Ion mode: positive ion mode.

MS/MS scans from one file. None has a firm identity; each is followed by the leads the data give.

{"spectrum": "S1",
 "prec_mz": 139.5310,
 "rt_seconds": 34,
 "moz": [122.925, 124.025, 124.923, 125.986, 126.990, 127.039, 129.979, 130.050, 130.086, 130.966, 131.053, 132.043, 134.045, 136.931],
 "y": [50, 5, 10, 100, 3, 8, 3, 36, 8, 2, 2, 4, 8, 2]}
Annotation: No annotation.

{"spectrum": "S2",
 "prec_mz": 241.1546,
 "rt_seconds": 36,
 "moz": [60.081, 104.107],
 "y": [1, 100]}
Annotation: Ion C12H21N2O3+, likely [M+H]+ of C12H20N2O3; structure open.
Peak formulas, by exact mass: 104.107 C5H14NO+

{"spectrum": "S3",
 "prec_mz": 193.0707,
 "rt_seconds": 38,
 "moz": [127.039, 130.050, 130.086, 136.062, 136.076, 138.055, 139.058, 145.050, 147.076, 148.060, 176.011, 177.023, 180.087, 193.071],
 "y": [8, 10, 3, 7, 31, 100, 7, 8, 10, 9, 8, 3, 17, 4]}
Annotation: Ion formula probably C7H13O6+. Some main peaks are unassigned, so the spectrum may be mixed.

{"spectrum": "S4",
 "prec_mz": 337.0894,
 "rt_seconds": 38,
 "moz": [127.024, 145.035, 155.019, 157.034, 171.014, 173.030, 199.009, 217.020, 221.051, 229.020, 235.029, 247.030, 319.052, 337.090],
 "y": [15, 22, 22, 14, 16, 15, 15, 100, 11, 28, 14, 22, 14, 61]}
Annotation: Candidate ion formulas, none certain: C9H22O11P+ (71% of fragment height).

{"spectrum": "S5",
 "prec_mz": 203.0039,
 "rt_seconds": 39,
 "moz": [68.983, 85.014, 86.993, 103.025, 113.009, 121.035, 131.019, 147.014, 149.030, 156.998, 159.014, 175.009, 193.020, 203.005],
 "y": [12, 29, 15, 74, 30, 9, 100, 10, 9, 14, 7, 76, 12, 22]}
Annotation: Mass differences fit CO to 175.009, CH2O2 to 156.998.

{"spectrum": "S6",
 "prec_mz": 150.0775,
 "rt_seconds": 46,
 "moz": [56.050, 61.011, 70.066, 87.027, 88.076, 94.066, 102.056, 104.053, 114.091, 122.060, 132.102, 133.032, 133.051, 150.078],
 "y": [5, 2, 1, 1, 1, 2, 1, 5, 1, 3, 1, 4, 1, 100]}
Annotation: [M+H]+ of C6H7N5, probably CNc1ncnc2nc[nH]c12.

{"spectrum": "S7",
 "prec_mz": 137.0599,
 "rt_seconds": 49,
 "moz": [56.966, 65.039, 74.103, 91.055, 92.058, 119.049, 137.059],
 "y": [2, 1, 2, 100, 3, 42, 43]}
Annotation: [M+H]+ of C8H8O2; best candidate, uncertain: Phenylacetic acid, O=C(O)Cc1ccccc1.
Peak formulas, by exact mass: 91.055 C7H7+ (loss of CH2O2) | 119.049 C8H7O+ (loss of H2O) | 137.059 C8H9O2+ (precursor)
Chance of each structure for C8H8O2 [M+H]+: 68% Phenylacetic acid, O=C(O)Cc1ccccc1 | 5% 2'-Hydroxyacetophenone, CC(=O)c1ccccc1O | 4% 3,4-Dihydroxystyrene, C=Cc1ccc(O)c(O)c1 | 23% not listed

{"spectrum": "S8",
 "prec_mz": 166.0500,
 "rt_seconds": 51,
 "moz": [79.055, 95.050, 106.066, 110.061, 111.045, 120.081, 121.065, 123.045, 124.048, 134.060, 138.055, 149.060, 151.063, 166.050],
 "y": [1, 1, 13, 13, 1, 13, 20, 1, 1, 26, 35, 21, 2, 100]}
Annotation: Ion formula C8H8NO3+; adduct and structure open.

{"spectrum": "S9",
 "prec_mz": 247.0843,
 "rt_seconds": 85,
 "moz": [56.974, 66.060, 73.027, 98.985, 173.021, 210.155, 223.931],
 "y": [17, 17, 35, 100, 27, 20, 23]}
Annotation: Ion formula C11H16KN2O2+; adduct and structure open. Another ion of the same compound would help confirm this.

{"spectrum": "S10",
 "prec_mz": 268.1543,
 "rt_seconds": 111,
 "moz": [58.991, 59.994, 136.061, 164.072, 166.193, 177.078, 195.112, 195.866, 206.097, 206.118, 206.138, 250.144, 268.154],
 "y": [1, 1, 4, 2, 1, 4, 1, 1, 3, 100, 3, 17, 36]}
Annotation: Ion formula probably C14H22NO4+.
Peak formulas, by exact mass: 206.118 C12H16NO2+ (loss of C2H6O2) | 250.144 C14H20NO3+ (loss of H2O) | 268.154 C14H22NO4+ (precursor)

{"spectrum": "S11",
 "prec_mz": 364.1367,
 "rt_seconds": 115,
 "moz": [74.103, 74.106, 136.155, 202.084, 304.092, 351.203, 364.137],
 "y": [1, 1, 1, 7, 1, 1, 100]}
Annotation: Mass differences fit C6H10O5 to 202.084.

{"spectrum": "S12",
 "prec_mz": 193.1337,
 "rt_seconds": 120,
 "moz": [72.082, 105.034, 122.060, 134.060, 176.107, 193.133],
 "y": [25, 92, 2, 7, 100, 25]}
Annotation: [M+H]+ of C11H16N2O; best candidate, uncertain: Aminobutyl benzamide, NCCCCNC(=O)c1ccccc1. Class: Benzene and substituted derivatives.
Peak formulas, by exact mass: 72.082 C4H10N+ | 105.034 C7H5O+ (loss of C4H12N2) | 134.060 C8H8NO+ (loss of C3H9N) | 176.107 C11H14NO+ (loss of NH3) | 193.133 C11H17N2O+ (precursor)
Chance of each structure for C11H16N2O [M+H]+: 68% Aminobutyl benzamide, NCCCCNC(=O)c1ccccc1 | 32% not listed

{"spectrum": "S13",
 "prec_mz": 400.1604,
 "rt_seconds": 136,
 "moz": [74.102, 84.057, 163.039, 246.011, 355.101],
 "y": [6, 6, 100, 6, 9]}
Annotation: Ion formula probably C18H26NO9+.
Peak formulas, by exact mass: 163.039 C9H7O3+
Chance of each structure for C18H22O9 [M+NH4]+: 23% Ethyl chlorogenate, CCOC(=O)C1(O)CC(O)C(O)C(OC(=O)C=Cc2ccc(O)c(O)c2)C1 | 77% not listed

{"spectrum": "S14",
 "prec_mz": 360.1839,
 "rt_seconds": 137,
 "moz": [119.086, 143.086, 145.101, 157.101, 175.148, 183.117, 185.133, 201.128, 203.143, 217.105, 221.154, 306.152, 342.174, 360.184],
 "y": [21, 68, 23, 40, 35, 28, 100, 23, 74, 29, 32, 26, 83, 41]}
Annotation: Ion formula probably C17H30NO5S+.
Peak formulas, by exact mass: 119.086 C9H11+ | 143.086 C11H11+ | 145.101 C11H13+ | 157.101 C12H13+ | 175.148 C13H19+ | 183.117 C14H15+ | 185.133 C14H17+ | 201.128 C14H17O+ | 203.143 C14H19O+ | 217.105 C14H17S+ | 221.154 C14H21O2+ | 306.152 C17H24NO2S+ (loss of 3 H2O) | 342.174 C17H28NO4S+ (loss of H2O) | 360.184 C17H30NO5S+ (precursor)

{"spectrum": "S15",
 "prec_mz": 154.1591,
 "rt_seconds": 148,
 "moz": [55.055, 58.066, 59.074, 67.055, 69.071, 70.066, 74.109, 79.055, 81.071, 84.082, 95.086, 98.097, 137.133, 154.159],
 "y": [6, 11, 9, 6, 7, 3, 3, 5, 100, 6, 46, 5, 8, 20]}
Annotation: Ion C10H20N+, likely [M+H]+ of C10H19N; structure open.
Peak formulas, by exact mass: 55.055 C4H7+ (loss of C6H13N) | 58.066 C3H8N+ (loss of C7H12) | 67.055 C5H7+ (loss of C5H13N) | 69.071 C5H9+ (loss of C5H11N) | 79.055 C6H7+ (loss of C4H13N) | 81.071 C6H9+ (loss of C4H11N) | 84.082 C5H10N+ (loss of C5H10) | 95.086 C7H11+ (loss of C3H9N) | 98.097 C6H12N+ (loss of C4H8) | 137.133 C10H17+ (loss of NH3) | 154.159 C10H20N+ (precursor)

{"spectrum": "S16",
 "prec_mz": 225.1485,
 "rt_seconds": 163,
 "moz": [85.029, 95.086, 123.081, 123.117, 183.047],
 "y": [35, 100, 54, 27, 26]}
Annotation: Ion C13H21O3+, likely [M+H]+ of C13H20O3; structure open.
Peak formulas, by exact mass: 85.029 C4H5O2+ | 95.086 C7H11+ | 123.081 C8H11O+ | 123.117 C9H15+
Chance of each structure for C13H20O3 [M+H]+: 12% CC(=O)OCC(=O)C1C2CCC(C2)C1(C)C | 88% not listed

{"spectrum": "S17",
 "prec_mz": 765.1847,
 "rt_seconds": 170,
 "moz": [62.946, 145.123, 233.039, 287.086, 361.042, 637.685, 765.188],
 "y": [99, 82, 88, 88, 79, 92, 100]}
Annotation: Ion formula C32H38NaO20+; adduct and structure open. Class: Flavonoids. Another ion of the same compound would help confirm this.
Peak formulas, by exact mass: 145.123 C8H17O2+ | 361.042 C13H13O12+ | 765.188 C32H38NaO20+ (precursor)

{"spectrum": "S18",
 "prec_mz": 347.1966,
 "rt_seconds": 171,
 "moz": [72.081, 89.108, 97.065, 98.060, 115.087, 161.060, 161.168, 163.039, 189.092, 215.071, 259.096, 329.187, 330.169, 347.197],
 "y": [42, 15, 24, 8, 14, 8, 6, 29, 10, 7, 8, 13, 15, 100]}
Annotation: Ion C19H27N2O4+, likely [M+H]+ of C19H26N2O4; structure open.
Peak formulas, by exact mass: 72.081 C4H10N+ | 89.108 C4H13N2+ | 97.065 C6H9O+ | 98.060 C5H8NO+ | 115.087 C5H11N2O+ | 161.060 C10H9O2+ | 163.039 C9H7O3+ | 189.092 C12H13O2+ | 215.071 C13H11O3+ | 259.096 C15H15O4+ (loss of C4H12N2) | 329.187 C19H25N2O3+ (loss of H2O) | 347.197 C19H27N2O4+ (precursor)

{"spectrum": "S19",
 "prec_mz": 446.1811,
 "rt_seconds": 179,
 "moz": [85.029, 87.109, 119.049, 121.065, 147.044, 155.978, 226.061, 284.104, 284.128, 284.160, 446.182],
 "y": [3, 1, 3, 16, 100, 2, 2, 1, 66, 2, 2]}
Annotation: Tentatively O=C(C=Cc1ccc(OC2OC(CO)C(O)C(O)C2O)cc1)NCCc1ccc(O)cc1 or a related isomer (C23H27NO8, [M+H]+). Class: Organooxygen compounds.
Peak formulas, by exact mass: 121.065 C8H9O+ | 147.044 C9H7O2+ | 284.128 C17H18NO3+ | 446.182 C23H28NO8+ (precursor)
Chance of each structure for C23H27NO8 [M+H]+: 30% O=C(C=Cc1ccc(O)cc1)NCCc1ccc(OC2OC(CO)C(O)C(O)C2O)cc1 | 30% O=C(C=Cc1ccc(OC2OC(CO)C(O)C(O)C2O)cc1)NCCc1ccc(O)cc1 | 40% not listed

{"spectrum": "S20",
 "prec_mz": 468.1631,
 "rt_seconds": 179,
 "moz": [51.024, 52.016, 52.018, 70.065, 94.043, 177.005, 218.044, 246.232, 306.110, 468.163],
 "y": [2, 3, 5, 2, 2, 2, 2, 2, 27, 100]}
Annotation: Ion formula probably C23H27NNaO8+.
Peak formulas, by exact mass: 52.016 CH3NNa+ | 52.018 C3H2N+ | 70.065 C4H8N+ | 306.110 C17H17NNaO3+ | 468.163 C23H27NNaO8+ (precursor)
Chance of each structure for C23H27NO8 [M+Na]+: 16% O=C(C=Cc1ccc(OC2OC(CO)C(O)C(O)C2O)cc1)NCCc1ccc(O)cc1 | 8% O=C(C=Cc1ccc(O)cc1)NCCc1ccc(OC2OC(CO)C(O)C(O)C2O)cc1 | 5% O=C(c1ccc(-c2ccc(OC3OC(CO)C(O)C(O)C3O)cc2)cc1)N1CCOCC1 | 71% not listed

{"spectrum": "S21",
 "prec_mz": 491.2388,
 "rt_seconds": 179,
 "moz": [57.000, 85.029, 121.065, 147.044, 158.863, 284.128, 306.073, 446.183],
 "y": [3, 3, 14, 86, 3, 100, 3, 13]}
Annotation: Mass differences fit C2H7N to 446.183. Candidate ion formulas, none certain: C25H35N2O8+ (86% of fragment height). Under C25H35N2O8+: assigned ions: 446.183 C23H28NO8+, 284.128 C17H18NO3+, 147.044 C9H7O2+, 121.065 C8H9O+.

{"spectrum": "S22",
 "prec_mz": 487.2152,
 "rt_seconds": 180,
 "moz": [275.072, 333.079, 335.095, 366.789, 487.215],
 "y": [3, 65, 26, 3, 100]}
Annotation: Tentatively C=CC(C)(CCC=C(C)CO)OC1OC(COC2OCC(O)C(O)C2O)C(O)C(O)C1O or a related isomer (C21H36O11, [M+Na]+). Class: Fatty Acyls.
Peak formulas, by exact mass: 333.079 C11H18NaO10+ | 487.215 C21H36NaO11+ (precursor)
Chance of each structure for C21H36O11 [M+Na]+: 17% C=CC(C)(CCC=C(C)CO)OC1OC(COC2OCC(O)C(O)C2O)C(O)C(O)C1O | 83% not listed

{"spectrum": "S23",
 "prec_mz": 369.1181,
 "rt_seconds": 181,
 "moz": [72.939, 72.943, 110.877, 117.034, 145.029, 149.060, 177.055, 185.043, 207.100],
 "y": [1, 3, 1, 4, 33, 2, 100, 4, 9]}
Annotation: [M+H]+ of C17H20O9; best candidate, uncertain: 3-O-Feruloylquinic acid, COc1cc(C=CC(=O)OC2CC(O)(C(=O)O)CC(O)C2O)ccc1O. Class: Organooxygen compounds.
Peak formulas, by exact mass: 117.034 C8H5O+ | 145.029 C9H5O2+ | 177.055 C10H9O3+
Chance of each structure for C17H20O9 [M+H]+: 66% 3-O-Feruloylquinic acid, COc1cc(C=CC(=O)OC2CC(O)(C(=O)O)CC(O)C2O)ccc1O | 8% COc1ccc(C=CC(=O)OC2CC(O)(C(=O)O)CC(O)C2O)cc1O | 4% 4-Feruloylquinic acid, COc1cc(C=CC(=O)OC2C(O)CC(O)(C(=O)O)CC2O)ccc1O | 22% not listed

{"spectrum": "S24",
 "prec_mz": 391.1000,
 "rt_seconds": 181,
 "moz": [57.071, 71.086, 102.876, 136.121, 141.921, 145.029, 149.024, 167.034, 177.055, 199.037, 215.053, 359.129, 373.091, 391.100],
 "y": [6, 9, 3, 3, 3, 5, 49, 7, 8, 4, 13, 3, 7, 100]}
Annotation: [M+Na]+ of C17H20O9; best candidate, uncertain: 3-O-Feruloylquinic acid, COc1cc(C=CC(=O)OC2CC(O)(C(=O)O)CC(O)C2O)ccc1O. Class: Organooxygen compounds.
Peak formulas, by exact mass: 57.071 C4H9+ | 71.086 C5H11+ | 145.029 C9H5O2+ | 149.024 C8H5O3+ | 167.034 C8H7O4+ | 177.055 C10H9O3+ | 199.037 C10H8NaO3+ | 215.053 C7H12NaO6+ | 373.091 C17H18NaO8+ (loss of H2O) | 391.100 C17H20NaO9+ (precursor)
Chance of each structure for C17H20O9 [M+Na]+: 69% 3-O-Feruloylquinic acid, COc1cc(C=CC(=O)OC2CC(O)(C(=O)O)CC(O)C2O)ccc1O | 12% 4-Feruloylquinic acid, COc1cc(C=CC(=O)OC2C(O)CC(O)(C(=O)O)CC2O)ccc1O | 3% COc1ccc(C=CC(=O)OC2C(O)CC(O)(C(=O)O)CC2O)cc1O | 16% not listed

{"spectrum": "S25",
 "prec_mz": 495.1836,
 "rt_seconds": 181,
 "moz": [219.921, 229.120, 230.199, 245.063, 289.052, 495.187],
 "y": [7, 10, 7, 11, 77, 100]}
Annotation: Ion C22H32NaO11+, likely [M+Na]+ of C22H32O11; structure open.

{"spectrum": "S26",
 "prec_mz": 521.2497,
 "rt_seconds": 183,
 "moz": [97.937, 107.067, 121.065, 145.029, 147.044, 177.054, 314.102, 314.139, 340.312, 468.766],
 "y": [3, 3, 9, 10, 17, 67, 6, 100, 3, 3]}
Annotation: Ion C26H37N2O9+, likely [M+NH4]+ of C26H33NO9; structure open. Class: Organooxygen compounds.
Peak formulas, by exact mass: 121.065 C8H9O+ | 145.029 C9H5O2+ | 147.044 C9H7O2+ | 177.054 C10H9O3+ | 314.102 C17H16NO5+ | 314.139 C18H20NO4+

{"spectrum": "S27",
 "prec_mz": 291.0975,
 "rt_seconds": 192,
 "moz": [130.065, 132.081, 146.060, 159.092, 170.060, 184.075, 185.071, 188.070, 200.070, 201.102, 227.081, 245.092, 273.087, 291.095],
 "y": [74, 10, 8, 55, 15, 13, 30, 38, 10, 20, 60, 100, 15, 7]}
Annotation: [M+H]+ of C14H14N2O5; best candidate, uncertain: Malonyltryptophan, O=C(O)CC(=O)NC(Cc1c[nH]c2ccccc12)C(=O)O. Class: Carboxylic acids and derivatives.
Peak formulas, by exact mass: 130.065 C9H8N+ | 132.081 C9H10N+ | 146.060 C9H8NO+ | 159.092 C10H11N2+ | 170.060 C11H8NO+ | 184.075 C12H10NO+ | 185.071 C11H9N2O+ | 188.070 C11H10NO2+ | 200.070 C12H10NO2+ (loss of C2H5NO3) | 201.102 C12H13N2O+ (loss of C2H2O4) | 227.081 C13H11N2O2+ (loss of CH2O2 + H2O) | 245.092 C13H13N2O3+ (loss of CH2O2)
Chance of each structure for C14H14N2O5 [M+H]+: 68% Malonyltryptophan, O=C(O)CC(=O)NC(Cc1c[nH]c2ccccc12)C(=O)O | 32% not listed

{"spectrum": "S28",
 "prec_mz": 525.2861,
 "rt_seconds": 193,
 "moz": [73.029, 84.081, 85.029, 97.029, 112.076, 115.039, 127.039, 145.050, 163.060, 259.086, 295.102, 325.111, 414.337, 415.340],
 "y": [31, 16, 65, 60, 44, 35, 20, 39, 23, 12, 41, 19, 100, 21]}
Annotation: Fragments with one fitting formula: 145.050 C6H9O4+, 127.039 C6H7O3+, 115.039 C5H7O3+, 112.076 C6H10NO+, 97.029 C5H5O2+, 84.081 C5H10N+.

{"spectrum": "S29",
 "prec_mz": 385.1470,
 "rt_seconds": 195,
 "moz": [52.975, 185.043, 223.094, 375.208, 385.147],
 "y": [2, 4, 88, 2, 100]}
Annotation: Ion C16H26NaO9+, likely [M+Na]+ of C16H26O9; structure open.
Peak formulas, by exact mass: 185.043 C6H10NaO5+ | 223.094 C10H16NaO4+ | 385.147 C16H26NaO9+ (precursor)
